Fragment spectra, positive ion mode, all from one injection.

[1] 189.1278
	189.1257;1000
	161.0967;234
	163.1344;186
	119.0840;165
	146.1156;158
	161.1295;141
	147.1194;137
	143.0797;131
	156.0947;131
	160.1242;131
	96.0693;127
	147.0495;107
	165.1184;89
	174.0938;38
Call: Tentative composition C13H17O+. May be an in-source fragment. Eluted at 506 s.

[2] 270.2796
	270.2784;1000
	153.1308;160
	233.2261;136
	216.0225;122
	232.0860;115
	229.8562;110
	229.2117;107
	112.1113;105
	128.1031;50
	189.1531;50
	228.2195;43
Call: Tentative composition C17H36NO+. A better scan would help confirm this. Eluted at 506 s.

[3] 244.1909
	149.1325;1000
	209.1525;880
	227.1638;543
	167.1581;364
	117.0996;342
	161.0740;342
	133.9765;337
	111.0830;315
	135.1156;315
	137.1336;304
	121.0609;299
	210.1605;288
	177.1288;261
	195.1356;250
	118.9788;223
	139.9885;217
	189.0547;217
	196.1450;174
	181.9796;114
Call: Tentative composition C13H26NO3+. (p = 0.86). Eluted at 508 s.
Peak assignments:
  227.1638 = C13H23O3+
  209.1525 = C13H21O2+
  177.1288 = C12H17O+
  149.1325 = C11H17+
  137.1336 = C10H17+
  135.1156 = C10H15+

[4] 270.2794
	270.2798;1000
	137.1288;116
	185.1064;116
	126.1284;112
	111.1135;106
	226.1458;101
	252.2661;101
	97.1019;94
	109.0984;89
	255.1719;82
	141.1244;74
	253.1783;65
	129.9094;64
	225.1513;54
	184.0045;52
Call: Tentative composition C17H36NO+. Eluted at 512 s.

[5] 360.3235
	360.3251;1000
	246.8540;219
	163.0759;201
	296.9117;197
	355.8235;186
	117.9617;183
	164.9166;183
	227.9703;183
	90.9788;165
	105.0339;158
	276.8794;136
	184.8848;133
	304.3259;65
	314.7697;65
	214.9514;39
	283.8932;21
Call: Composition C22H43NNaO+; not identified further. Another ion of the same compound would help confirm this. Some main peaks are unassigned, so the spectrum may be mixed. Eluted at 523 s.

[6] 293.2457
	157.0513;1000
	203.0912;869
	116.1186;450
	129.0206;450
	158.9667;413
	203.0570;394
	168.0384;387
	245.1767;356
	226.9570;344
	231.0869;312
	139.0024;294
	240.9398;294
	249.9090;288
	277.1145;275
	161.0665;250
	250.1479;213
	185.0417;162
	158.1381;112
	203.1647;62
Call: Composition C17H34NaO2+; not identified further. Another ion of the same compound would help confirm this. Some main peaks are unassigned, so the spectrum may be mixed. Eluted at 531 s.

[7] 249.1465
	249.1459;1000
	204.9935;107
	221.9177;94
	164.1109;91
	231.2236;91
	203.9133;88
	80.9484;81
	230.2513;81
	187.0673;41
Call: Composition C13H22NaO3+; not identified further. Another ion of the same compound would help confirm this. Eluted at 531 s.

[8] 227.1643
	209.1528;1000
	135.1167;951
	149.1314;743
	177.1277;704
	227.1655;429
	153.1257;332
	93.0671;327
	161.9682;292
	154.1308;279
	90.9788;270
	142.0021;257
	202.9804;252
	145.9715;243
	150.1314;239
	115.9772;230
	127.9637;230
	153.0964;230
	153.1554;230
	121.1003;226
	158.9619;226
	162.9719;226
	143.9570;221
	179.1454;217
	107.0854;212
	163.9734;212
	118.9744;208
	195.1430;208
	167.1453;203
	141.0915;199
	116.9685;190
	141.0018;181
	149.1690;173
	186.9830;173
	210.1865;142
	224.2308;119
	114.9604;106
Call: Composition C13H23O3+; not identified further. Some main peaks are unassigned, so the spectrum may be mixed. Eluted at 533 s.

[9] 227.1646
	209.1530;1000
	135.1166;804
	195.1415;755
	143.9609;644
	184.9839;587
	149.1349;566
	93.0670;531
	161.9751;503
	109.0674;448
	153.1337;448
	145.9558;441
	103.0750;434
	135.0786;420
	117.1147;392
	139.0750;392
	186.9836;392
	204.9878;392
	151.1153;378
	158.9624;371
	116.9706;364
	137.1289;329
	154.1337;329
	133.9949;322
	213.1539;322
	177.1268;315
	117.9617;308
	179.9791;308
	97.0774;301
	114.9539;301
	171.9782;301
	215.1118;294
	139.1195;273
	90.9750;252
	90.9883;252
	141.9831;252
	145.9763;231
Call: Composition C13H23O3+; not identified further. Some main peaks are unassigned, so the spectrum may be mixed. Eluted at 536 s.

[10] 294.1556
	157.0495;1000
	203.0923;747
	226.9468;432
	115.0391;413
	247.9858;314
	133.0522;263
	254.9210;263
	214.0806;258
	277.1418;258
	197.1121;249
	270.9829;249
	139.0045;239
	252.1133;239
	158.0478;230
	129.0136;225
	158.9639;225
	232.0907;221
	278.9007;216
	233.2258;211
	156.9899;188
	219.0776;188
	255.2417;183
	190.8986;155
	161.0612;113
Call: Composition C12H24NO7+; not identified further. Some main peaks are unassigned, so the spectrum may be mixed. Eluted at 541 s.

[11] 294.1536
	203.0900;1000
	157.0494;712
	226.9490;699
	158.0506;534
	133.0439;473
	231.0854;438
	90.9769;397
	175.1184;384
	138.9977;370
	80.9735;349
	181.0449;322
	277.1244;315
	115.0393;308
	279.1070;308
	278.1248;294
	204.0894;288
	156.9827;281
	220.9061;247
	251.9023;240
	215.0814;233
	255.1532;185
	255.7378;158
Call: Composition C12H24NO7+; not identified further. A better scan would help confirm this. Eluted at 547 s.

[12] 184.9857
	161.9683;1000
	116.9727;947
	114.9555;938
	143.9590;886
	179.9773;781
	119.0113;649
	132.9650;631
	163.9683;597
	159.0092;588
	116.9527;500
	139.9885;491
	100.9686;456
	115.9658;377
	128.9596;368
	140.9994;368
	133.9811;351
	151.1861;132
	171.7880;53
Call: Likely inorganic or metal-containing ion. A better scan would help confirm this. (p = 0.78). Eluted at 549 s.

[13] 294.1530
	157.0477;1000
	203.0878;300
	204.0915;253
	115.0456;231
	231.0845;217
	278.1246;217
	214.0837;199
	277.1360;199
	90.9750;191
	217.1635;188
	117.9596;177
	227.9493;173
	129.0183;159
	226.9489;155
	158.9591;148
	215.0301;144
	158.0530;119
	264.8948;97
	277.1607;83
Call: Composition C12H24NO7+; not identified further. A better scan would help confirm this. Some main peaks are unassigned, so the spectrum may be mixed. Eluted at 549 s.

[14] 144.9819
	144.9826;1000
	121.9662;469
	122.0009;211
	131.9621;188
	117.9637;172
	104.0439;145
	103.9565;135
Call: Likely inorganic or metal-containing ion. (p = 0.80). Eluted at 551 s.

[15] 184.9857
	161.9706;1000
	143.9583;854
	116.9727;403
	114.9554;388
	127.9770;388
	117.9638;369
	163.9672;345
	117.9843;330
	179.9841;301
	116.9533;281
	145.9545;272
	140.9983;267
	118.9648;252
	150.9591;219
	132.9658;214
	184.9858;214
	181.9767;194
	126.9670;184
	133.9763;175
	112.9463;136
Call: Likely inorganic or metal-containing ion. (p = 0.80). Eluted at 558 s.

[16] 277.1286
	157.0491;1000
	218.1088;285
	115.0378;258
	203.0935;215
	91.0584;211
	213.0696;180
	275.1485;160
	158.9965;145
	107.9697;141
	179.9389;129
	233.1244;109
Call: [M+H]+ of C12H20O7; best candidate, uncertain: Triethyl citrate, CCOC(=O)CC(O)(CC(=O)OCC)C(=O)OCC. Eluted at 559 s.

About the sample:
Study organism: Homo sapiens
Mass spectrometer: maXis
Run details: method: UPLC-Q-TOF maXis positive mode; material: personal beauty product
Data set: Personal Beauty products used during T0 and T7-T9
